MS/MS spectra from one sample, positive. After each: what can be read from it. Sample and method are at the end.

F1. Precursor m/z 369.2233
strong (>30%): 118.0857 [C5H12NO2+] 252.1439 [C10H22NO6+]
medium (5-30%): 112.0499
weak (<5%): 187.0551 [C3H11N2O7+] 313.1401 351.7714
Best ion formula, uncertain: C15H33N2O8+. Retention time: 1.8 min.
Structure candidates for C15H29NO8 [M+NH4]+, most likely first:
- CC(C)(C)OC(=O)NCCOCCOCCOCCOCC(=O)O (0.46)
- not listed (0.54)

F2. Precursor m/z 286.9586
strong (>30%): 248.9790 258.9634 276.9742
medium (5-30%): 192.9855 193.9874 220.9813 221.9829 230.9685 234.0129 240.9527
Likely inorganic or metal-containing ion. Retention time: 1.4 min.

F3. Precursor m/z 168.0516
strong (>30%): 94.0646 112.0612 122.0595 123.0296 [C4H3N4O+ (loss of CH3NO)] 140.0562 150.0545 168.0511 [C5H6N5O2+ (precursor)]
medium (5-30%): 126.0295 [C4H4N3O2+ (loss of CH2N2)] 136.0502 151.0244 [C5H3N4O2+ (loss of NH3)]
Likely 8-Hydroxy-guanine, Nc1nc(=O)c2[nH]c(=O)[nH]c2[nH]1 (C5H5N5O2, [M+H]+). Retention time: 1.8 min.
Structure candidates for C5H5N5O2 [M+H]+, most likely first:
- 8-Hydroxy-guanine, Nc1nc(=O)c2[nH]c(=O)[nH]c2[nH]1 (0.71)
- not listed (0.29)

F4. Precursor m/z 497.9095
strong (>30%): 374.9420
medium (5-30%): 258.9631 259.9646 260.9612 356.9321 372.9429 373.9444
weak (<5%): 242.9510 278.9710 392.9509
Likely inorganic or metal-containing ion. Retention time: 1.5 min.

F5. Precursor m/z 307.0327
strong (>30%): 98.9836 [H4O4P+] 113.0339 [C4H5N2O2+] 136.0387 [C7H6NO2+] 148.0387 [C8H6NO2+] 179.0445 [C8H7N2O3+]
medium (5-30%): 85.0278 [C4H5O2+] 97.0278 [C5H5O2+] 108.0436 [C6H6NO+] 164.9942 [C4H6O5P+] 195.0048 [C5H8O6P+]
C9H12N2O8P+; most likely C9H11N2O8P as [M+H]+. No structure assigned. Retention time: 1.8 min.
Structure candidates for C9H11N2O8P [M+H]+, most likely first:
- O=C1CC2OCC3OC(C4OP(=O)(O)OC34)N2C(=O)N1 (0.11)
- O=c1ccn2c(n1)OC1C(OP(=O)(O)O)C(CO)OC12 (in silico) (0.04)
- not listed (0.85)

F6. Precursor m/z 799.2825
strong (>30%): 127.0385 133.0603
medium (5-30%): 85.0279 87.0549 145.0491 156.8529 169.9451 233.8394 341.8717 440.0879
Low-mass fragments fit 145.0491 C6H9O4+, 127.0385 C6H7O3+, 87.0549 C3H7N2O+, 85.0279 C4H5O2+. Formula: undetermined. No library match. Retention time: 1.7 min.

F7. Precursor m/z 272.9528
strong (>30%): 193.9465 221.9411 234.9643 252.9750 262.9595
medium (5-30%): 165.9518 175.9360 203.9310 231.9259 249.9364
Likely inorganic or metal-containing ion. Retention time: 1.5 min.

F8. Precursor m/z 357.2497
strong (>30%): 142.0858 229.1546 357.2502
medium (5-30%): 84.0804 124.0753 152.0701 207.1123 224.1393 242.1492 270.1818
Candidate ion formulas, none certain: C17H33N4O4+ (90% of fragment height). Top candidate: [M+H]+ of C17H32N4O4. Under C17H33N4O4+: peaks explained: 242.1492 C11H20N3O3+, 229.1546 C11H21N2O3+, 224.1393 C11H18N3O2+, 152.0701 C8H10NO2+, 142.0858 C7H12NO2+, 124.0753 C7H10NO+, 84.0804 C5H10N+. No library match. Retention time: 1.5 min.

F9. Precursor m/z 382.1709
strong (>30%): 90.0545 [C3H8NO2+] 184.0963 [C9H14NO3+] 202.1069 [C9H16NO4+] 220.1177 [C9H18NO5+]
medium (5-30%): 86.0958 [C5H12N+] 116.0337 [C4H6NO3+] 118.0856 [C5H12NO2+] 124.0749 [C7H10NO+] 142.0859 [C7H12NO2+] 174.1119 [C8H16NO3+]
Tentatively CC(C)(COC1OC(CO)C(O)C(O)C1O)C(O)C(=O)NCCC(=O)O or a related isomer (C15H27NO10, [M+H]+). Retention time: 1.9 min.
Structure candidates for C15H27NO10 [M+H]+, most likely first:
- CC(C)(COC1OC(CO)C(O)C(O)C1O)C(O)C(=O)NCCC(=O)O (0.11)
- not listed (0.89)

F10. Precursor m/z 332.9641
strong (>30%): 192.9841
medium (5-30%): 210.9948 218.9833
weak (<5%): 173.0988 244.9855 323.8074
Likely inorganic or metal-containing ion. Retention time: 1.4 min.

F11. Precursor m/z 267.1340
strong (>30%): 121.0642 [C8H9O+]
medium (5-30%): 84.0439 [C4H6NO+] 130.0493 [C5H8NO3+]
weak (<5%): 93.0693 138.0908 250.1069
Tentatively gamma-glutamyltyramine, NC(CCC(=O)NCCc1ccc(O)cc1)C(=O)O or a related isomer (C13H18N2O4, [M+H]+). Retention time: 2.0 min.
Structure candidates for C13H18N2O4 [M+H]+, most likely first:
- gamma-glutamyltyramine, NC(CCC(=O)NCCc1ccc(O)cc1)C(=O)O (0.42)
- not listed (0.58)

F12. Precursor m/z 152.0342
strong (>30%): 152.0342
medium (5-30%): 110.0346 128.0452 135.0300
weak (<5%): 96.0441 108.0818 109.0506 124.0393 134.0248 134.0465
Best ion formula, uncertain: C7H6NO3+. Another ion of the same compound would help confirm this. Retention time: 1.8 min.

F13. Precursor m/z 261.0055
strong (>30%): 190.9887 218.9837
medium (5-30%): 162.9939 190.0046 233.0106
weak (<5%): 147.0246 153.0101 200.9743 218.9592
Neutral losses: CO to 233.0106. Candidate ion formulas, none certain: C12H6ClN2O3+ (84% of fragment height). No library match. Retention time: 1.3 min.

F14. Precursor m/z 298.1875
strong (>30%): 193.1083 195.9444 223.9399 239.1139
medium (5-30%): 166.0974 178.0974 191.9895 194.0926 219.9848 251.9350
Neutral losses: C3H9N to 239.1139. Low-mass fragments fit 166.0974 C8H12N3O+. Formula: undetermined. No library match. Retention time: 1.5 min.

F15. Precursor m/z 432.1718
strong (>30%): 90.0546 [C3H8NO2+]
medium (5-30%): 85.0280 [C4H5O2+] 97.0279 [C5H5O2+] 127.0386 [C6H7O3+] 145.0491 [C6H9O4+]
Best ion formula, uncertain: C15H30NO13+. Another ion of the same compound would help confirm this. Retention time: 1.7 min.

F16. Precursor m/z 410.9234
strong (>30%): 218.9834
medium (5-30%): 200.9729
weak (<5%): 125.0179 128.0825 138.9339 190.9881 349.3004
Likely inorganic or metal-containing ion. Retention time: 1.5 min.

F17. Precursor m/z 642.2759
strong (>30%): 149.0593 [C9H9O2+] 177.0544 [C10H9O3+] 181.0857 [C10H13O3+] 209.0806 [C11H13O4+]
medium (5-30%): 121.0646 [C8H9O+] 151.0387 [C8H7O3+] 153.0908 [C9H13O2+]
weak (<5%): 125.0590 151.0755 209.0573
C30H44NO14+; most likely C30H40O14 as [M+NH4]+. No structure assigned. Retention time: 1.9 min.

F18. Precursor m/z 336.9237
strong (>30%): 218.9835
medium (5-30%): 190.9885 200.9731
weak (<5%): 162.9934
Likely inorganic or metal-containing ion. Retention time: 1.4 min.

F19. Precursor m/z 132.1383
strong (>30%): 88.1116 [C5H14N+ (loss of C2H4O)] 132.1378 [C7H18NO+ (precursor)]
medium (5-30%): 86.0960 [C5H12N+ (loss of C2H6O)] 102.0908 [C5H12NO+ (loss of C2H6)] 104.1065 [C5H14NO+ choline]
Likely diethyl-(2-hydroxyethyl)-methylazanium, CC[N+](C)(CC)CCO (C7H18NO, [M]+). Retention time: 1.8 min.
Structure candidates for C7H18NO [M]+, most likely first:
- diethyl-(2-hydroxyethyl)-methylazanium, CC[N+](C)(CC)CCO (0.78)
- not listed (0.22)

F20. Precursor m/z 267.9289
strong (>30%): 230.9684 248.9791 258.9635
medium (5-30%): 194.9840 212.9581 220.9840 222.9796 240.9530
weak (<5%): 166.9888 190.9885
Likely inorganic or metal-containing ion. Retention time: 1.4 min.

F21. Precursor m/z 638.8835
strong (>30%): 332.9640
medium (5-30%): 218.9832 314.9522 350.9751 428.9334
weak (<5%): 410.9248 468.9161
Likely inorganic or metal-containing ion. Retention time: 1.5 min.

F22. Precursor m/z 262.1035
strong (>30%): 84.0440 [C4H6NO+] 87.0549 [C3H7N2O+] 133.0605 [C4H9N2O3+]
medium (5-30%): 88.0388 [C3H6NO2+] 116.0339 [C4H6NO3+] 130.0495 [C5H8NO3+] 136.0387 [C7H6NO2+] 154.0494 [C7H8NO3+] 182.0446 [C8H8NO4+ (loss of CH8N2O2)]
weak (<5%): 185.0601
Tentatively gamma-Glutamylasparagine, NC(=O)CC(NC(=O)CCC(N)C(=O)O)C(=O)O (C9H15N3O6, [M+H]+). Class: Carboxylic acids and derivatives. Retention time: 1.7 min.
Structure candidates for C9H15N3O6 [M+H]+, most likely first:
- gamma-Glutamylasparagine, NC(=O)CC(NC(=O)CCC(N)C(=O)O)C(=O)O (0.69)
- glu-asn, NC(=O)CC(NC(=O)C(N)CCC(=O)O)C(=O)O (0.03)
- not listed (0.28)

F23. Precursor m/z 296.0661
strong (>30%): 104.1065 [C5H14NO+ choline]
medium (5-30%): 86.0960 [C5H12N+]
weak (<5%): 236.9928
Likely Glycero-3-phosphocholine, C[N+](C)(C)CCOP(=O)([O-])OCC(O)CO (C8H20NO6P, [M+K]+). Retention time: 1.7 min.
Structure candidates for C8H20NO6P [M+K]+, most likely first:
- Glycero-3-phosphocholine, C[N+](C)(C)CCOP(=O)([O-])OCC(O)CO (0.86)
- not listed (0.14)

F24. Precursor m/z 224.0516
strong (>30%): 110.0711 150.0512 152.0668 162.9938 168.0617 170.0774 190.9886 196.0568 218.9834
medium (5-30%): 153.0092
Neutral losses: CO to 196.0568, C2H2O3 to 150.0512. Formula: undetermined. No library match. Retention time: 1.5 min.

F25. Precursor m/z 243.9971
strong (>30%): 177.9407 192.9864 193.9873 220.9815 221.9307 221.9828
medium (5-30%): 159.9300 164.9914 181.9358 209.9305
Likely inorganic or metal-containing ion. Retention time: 1.3 min.

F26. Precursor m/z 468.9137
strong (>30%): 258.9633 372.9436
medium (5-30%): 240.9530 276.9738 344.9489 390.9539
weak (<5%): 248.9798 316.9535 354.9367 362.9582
Likely inorganic or metal-containing ion. Retention time: 1.5 min.

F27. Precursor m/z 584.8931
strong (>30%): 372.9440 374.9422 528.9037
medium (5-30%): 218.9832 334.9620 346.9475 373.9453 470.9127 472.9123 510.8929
Likely inorganic or metal-containing ion. Retention time: 1.4 min.

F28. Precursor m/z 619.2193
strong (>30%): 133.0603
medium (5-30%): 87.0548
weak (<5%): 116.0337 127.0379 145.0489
Candidate ion formulas, none certain: C22H39N2O18+ (77% of fragment height). Top candidate: [M+H]+ of C22H38N2O18. Under C22H39N2O18+: assigned ions: 133.0603 C4H9N2O3+, 116.0337 C4H6NO3+, 87.0548 C3H7N2O+. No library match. Retention time: 1.7 min.

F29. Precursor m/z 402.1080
strong (>30%): 143.0271 [C5H7N2OS+] 170.0382 [C6H8N3OS+]
medium (5-30%): 84.0440 [C4H6NO+] 100.0211 [C4H6NS+] 153.0116 [C6H5N2OS+] 210.0332 [C8H8N3O2S+] 236.0492 256.0394 [C11H12O5S+•] 273.0660 327.0769
C14H20N5O7S+; most likely C14H19N5O7S as [M+H]+. No structure assigned. Retention time: 1.9 min.

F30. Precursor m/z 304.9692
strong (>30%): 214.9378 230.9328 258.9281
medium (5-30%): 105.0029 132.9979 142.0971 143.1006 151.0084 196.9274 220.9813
Likely inorganic or metal-containing ion. Retention time: 1.4 min.

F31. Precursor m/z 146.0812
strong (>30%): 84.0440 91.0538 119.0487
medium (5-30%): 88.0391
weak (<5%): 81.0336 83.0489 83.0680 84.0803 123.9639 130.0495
C6H12NO3+; most likely C6H11NO3 as [M+H]+. No structure assigned. Some main peaks are unassigned, so the spectrum may be mixed. Retention time: 1.9 min.

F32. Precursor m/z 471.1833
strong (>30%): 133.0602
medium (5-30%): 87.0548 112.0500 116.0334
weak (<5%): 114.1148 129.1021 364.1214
Low-mass fragments fit 116.0334 C4H6NO3+, 112.0500 C4H6N3O+, 87.0548 C3H7N2O+. Candidate ion formulas, none certain: C18H27N6O9+ (100% of fragment height). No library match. Retention time: 1.8 min.

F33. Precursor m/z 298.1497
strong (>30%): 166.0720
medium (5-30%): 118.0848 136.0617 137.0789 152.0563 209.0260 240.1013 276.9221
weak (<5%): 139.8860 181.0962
Low-mass fragments fit 166.0720 C6H8N5O+, 136.0617 C5H6N5+. Formula: undetermined. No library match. Retention time: 1.8 min.

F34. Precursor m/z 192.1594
strong (>30%): 85.0279 [C4H5O2+] 98.0959 [C6H12N+ (loss of C3H10O3)] 174.1483 [C9H20NO2+ (loss of H2O)]
medium (5-30%): 81.0695 [C6H9+] 96.0805 [C6H10N+ (loss of C3H12O3)] 105.0693 [C8H9+ (loss of CH13NO3)] 114.0908 [C6H12NO+ (loss of C3H10O2)] 116.1064 [C6H14NO+ (loss of C3H8O2)] 128.0701 156.1377 [C9H18NO+ (loss of 2 H2O)]
Tentatively Triisopropanolamine, CC(O)CN(CC(C)O)CC(C)O (C9H21NO3, [M+H]+). Retention time: 1.8 min.
Structure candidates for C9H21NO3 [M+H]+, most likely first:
- Triisopropanolamine, CC(O)CN(CC(C)O)CC(C)O (0.57)
- 1-[bis(1-hydroxypropan-2-yl)amino]propan-2-ol, CC(O)CN(C(C)CO)C(C)CO (0.03)
- not listed (0.40)

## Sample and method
Sample origin: Sorghum bicolor
Mass spectrometer: Orbitrap Fusion
Study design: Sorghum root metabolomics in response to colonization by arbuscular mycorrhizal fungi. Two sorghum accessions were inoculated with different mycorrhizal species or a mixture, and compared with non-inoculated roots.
This injection: strain: accession PI29; method: HSS T3 reversed-phase LC, positive ESI, Orbitrap Fusion; material: root
Dataset: Sorghum Root Metabolomics
Keywords: Sorghum, root, plant
Accession: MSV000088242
